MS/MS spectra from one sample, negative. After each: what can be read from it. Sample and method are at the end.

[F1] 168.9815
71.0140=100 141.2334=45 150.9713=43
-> C3H5O6S-; most likely C3H6O6S as [M-H]-. No structure assigned. Confidence 0.81. Elutes at 12.8 min. Energy setting: 77.
Fragment ions: 150.9713 = C3H3O5S- (H2O lost) | 71.0140 = C3H3O2- (H2O4S lost)
Structure candidates for C3H6O6S [M-H]-, most likely first: 3-sulfolactic acid, O=C(O)C(O)CS(=O)(=O)O 22% | other 78%

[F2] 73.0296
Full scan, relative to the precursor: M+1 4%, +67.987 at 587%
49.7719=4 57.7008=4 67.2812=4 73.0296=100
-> Ion formula C3H5O2-; adduct and structure open. This scan alone may not settle the call. Elutes at 12.8 min. Energy setting: 77.

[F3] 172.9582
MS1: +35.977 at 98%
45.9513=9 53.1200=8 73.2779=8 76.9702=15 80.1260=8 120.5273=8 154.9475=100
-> Best ion formula, uncertain: C2H5O5S2-. This scan alone may not settle the call. Confidence 0.83. Elutes at 12.8 min. Energy setting: 77.
Fragment ions: 154.9475 = C2H3O4S2- (H2O lost) | 76.9702 = CHO2S- (CH4O3S lost)

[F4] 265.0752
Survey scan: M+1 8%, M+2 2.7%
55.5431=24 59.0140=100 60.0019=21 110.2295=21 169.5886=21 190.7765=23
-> Best ion formula, uncertain: C10H17O6S-. This scan alone may not settle the call. Elutes at 12.8 min. Energy setting: 77.

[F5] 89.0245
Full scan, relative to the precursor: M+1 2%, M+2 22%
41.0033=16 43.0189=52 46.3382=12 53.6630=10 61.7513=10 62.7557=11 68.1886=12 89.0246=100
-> Ion formula C3H5O3-; adduct and structure open. Confidence 1.00. Elutes at 12.8 min. Energy setting: 77.
Fragment ions: 89.0246 = C3H5O3- precursor | 43.0189 = C2H3O- (CH2O2 lost) | 41.0033 = C2HO- (CH4O2 lost)

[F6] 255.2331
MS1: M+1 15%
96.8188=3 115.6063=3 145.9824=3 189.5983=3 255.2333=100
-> Best ion formula, uncertain: C16H31O2-. This scan alone may not settle the call. Elutes at 12.8 min. Energy setting: 77.

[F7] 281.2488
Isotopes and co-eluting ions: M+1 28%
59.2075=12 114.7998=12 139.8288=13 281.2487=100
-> Ion formula C18H33O2-; adduct and structure open. This scan alone may not settle the call. Elutes at 12.8 min. Energy setting: 77.

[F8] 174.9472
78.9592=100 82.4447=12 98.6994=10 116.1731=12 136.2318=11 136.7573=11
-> Best ion formula, uncertain: CH4O6PS-. This scan alone may not settle the call. Confidence 0.70. Elutes at 12.8 min. Energy setting: 77.
Fragment ions: 78.9592 = O3P- (CH4O3S lost)

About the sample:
Sample origin: Escherichia coli
MS platform: Thermo Orbitrap Exploris 240
Preparation in this study: Cells quenched, chloroform/methanol/water extraction with freeze-thaw, methanol precipitation, HILIC (Z-HILIC) Vanquish UHPLC on Orbitrap Exploris 240, positive and negative ESI, data-dependent MS/MS.
Strain: clinical isolate
Material: bacterial cell pellet
Dose: 4x MIC
Time: 4 h
Title: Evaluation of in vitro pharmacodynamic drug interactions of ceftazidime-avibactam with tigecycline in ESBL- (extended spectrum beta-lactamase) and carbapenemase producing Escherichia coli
